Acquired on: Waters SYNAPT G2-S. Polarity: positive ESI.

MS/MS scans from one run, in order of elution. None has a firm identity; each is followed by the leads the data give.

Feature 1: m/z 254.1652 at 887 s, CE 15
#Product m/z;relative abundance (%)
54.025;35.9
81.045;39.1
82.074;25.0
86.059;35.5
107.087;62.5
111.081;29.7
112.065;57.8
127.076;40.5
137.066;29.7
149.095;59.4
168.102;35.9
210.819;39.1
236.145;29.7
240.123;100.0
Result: Not annotated.

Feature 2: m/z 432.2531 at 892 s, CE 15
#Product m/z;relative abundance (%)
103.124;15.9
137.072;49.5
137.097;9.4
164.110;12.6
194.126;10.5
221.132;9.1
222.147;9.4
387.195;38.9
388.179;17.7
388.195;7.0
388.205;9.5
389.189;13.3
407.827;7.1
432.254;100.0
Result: Precursor loses C2H7N to 387.195.

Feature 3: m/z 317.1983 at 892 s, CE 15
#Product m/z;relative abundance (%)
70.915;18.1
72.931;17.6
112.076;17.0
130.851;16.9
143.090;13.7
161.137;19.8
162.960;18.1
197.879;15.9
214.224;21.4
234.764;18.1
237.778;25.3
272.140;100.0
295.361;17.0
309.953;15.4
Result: Precursor loses C2H7N to 272.140.
